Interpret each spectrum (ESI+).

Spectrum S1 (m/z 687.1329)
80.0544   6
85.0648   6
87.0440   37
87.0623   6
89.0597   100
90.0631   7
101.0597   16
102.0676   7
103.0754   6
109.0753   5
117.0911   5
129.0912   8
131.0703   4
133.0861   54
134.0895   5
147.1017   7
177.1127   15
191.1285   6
Fragments with one fitting formula: 147.1017 C7H15O3+, 129.0912 C7H13O2+, 117.0911 C6H13O2+, 103.0754 C5H11O2+, 101.0597 C5H9O2+, 89.0597 C4H9O2+, 87.0440 C4H7O2+, 85.0648 C5H9O+. Tentative formulas, best first: C28H32O18P+ (score 0.37, explains 82%); C33H28NaO15+ (score 0.18, explains 82%). Eluted at 8.9 min.

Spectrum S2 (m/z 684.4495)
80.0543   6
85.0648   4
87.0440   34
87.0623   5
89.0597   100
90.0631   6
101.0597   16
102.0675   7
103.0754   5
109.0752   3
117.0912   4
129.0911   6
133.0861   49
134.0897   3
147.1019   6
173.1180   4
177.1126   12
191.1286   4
Fragments with one fitting formula: 147.1019 C7H15O3+, 129.0911 C7H13O2+, 101.0597 C5H9O2+, 89.0597 C4H9O2+, 87.0440 C4H7O2+. Tentative formulas, best first: C40H62NO8+ (score 0.27, explains 80%). Eluted at 8.9 min.

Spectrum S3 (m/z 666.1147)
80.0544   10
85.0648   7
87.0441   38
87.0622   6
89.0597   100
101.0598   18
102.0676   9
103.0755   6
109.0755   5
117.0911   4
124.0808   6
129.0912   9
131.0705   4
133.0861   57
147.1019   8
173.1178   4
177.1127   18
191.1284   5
Fragments with one fitting formula: 147.1019 C7H15O3+, 129.0912 C7H13O2+, 109.0755 C6H9N2+, 103.0755 C5H11O2+, 101.0598 C5H9O2+, 89.0597 C4H9O2+, 87.0441 C4H7O2+, 85.0648 C5H9O+. Eluted at 9.0 min.

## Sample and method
Organism or sample type: Escherichia coli
Mass spectrometer: Orbitrap ID-X
Study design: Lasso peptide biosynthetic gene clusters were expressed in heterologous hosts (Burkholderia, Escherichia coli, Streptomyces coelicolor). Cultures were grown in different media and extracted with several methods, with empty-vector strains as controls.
Medium: M20
Method: Orbitrap ID-X LC-MS/MS
Extract: XAD resin
Dataset: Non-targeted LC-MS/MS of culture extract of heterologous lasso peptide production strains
